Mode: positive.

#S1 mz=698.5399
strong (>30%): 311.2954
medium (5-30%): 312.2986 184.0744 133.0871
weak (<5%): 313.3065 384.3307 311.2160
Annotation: [M+NH4]+ of C36H72O11; a weak lead is CCCCCCCCCCCCCCCCCC(=O)OCCOCCOCCOCCOCCOCCOCCOCCOCCO or something close to it. Likely class: Fatty Acyls. Estimated probability 0.69. Elutes at 9.0 min.
Annotated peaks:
m/z 184.0744 C12H10NO+
m/z 311.2954 C20H39O2+
Ranked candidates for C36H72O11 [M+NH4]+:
0.69 CCCCCCCCCCCCCCCCCC(=O)OCCOCCOCCOCCOCCOCCOCCOCCOCCO
0.31 other

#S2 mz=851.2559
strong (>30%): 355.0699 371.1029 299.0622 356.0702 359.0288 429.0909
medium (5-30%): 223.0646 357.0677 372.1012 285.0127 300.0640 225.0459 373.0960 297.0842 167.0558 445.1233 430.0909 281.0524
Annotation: Likely siloxane background ion. Estimated probability 0.95. Elutes at 10.5 min.

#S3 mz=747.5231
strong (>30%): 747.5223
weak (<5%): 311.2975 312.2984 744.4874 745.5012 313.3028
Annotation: Best ion formula, uncertain: C38H76NaO12+. This scan alone may not settle the call. Elutes at 8.9 min.

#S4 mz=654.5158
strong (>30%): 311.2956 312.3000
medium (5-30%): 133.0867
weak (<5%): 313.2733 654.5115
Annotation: Likely CCCCCCCCCCCCCCCCCC(=O)OCCOCCOCCOCCOCCOCCOCCOCCO or a close isomer (C34H68O10, [M+NH4]+). Likely class: Fatty Acyls. Estimated probability 0.73. Elutes at 9.0 min.
Annotated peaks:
m/z 311.2956 C20H39O2+
m/z 313.2733 C19H37O3+
m/z 654.5115 C34H72NO10+ precursor
Ranked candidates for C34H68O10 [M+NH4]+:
0.73 CCCCCCCCCCCCCCCCCC(=O)OCCOCCOCCOCCOCCOCCOCCOCCO
0.27 other

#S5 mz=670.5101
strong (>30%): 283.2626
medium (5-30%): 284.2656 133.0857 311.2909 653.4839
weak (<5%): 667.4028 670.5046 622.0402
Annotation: Likely CCCCCCCCCCCCCCCC(=O)OCCOCCOCCOCCOCCOCCOCCOCCOCCO or a close isomer (C34H68O11, [M+NH4]+). Likely class: Fatty Acyls. Estimated probability 0.70. Elutes at 8.3 min.
Annotated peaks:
m/z 133.0857 C6H13O3+
m/z 283.2626 C18H35O2+
m/z 653.4839 C34H69O11+
m/z 670.5046 C34H72NO11+ precursor
Ranked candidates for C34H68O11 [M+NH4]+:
0.70 CCCCCCCCCCCCCCCC(=O)OCCOCCOCCOCCOCCOCCOCCOCCOCCO
0.30 other

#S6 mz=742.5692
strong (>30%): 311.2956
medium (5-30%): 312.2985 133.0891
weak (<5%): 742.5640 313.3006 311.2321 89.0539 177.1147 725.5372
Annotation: [M+NH4]+ of C38H76O12; a weak lead is CCCCCCCCCCCCCCCCCC(=O)OCCOCCOCCOCCOCCOCCOCCOCCOCCOCCO or something close to it. Likely class: Fatty Acyls. Estimated probability 0.69. Elutes at 8.9 min.
Annotated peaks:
m/z 311.2956 C20H39O2+
m/z 742.5640 C38H80NO12+ precursor
Ranked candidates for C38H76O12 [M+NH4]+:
0.69 CCCCCCCCCCCCCCCCCC(=O)OCCOCCOCCOCCOCCOCCOCCOCCOCCOCCO
0.31 other

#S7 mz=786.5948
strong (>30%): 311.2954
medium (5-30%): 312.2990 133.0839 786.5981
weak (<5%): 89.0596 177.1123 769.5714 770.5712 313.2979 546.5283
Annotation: [M+NH4]+ of C40H80O13; a weak lead is CCCCCCCCCCCCCCCCCC(=O)OCCOCCOCCOCCOCCOCCOCCOCCOCCOCCOCCO or something close to it. Likely class: Fatty Acyls. Estimated probability 0.68. Elutes at 8.9 min.
Annotated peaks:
m/z 89.0596 C4H9O2+
m/z 311.2954 C20H39O2+
m/z 786.5981 C40H84NO13+ precursor
Ranked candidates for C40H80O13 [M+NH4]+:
0.68 CCCCCCCCCCCCCCCCCC(=O)OCCOCCOCCOCCOCCOCCOCCOCCOCCOCCOCCO
0.32 other

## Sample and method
Organism or sample type: Leptospira
Acquired on: maXis
Medium: minimal medium
Strain: Paris
Method: C18 LC-MS/MS positive mode, maXis
Data set: Leptospira-media-test
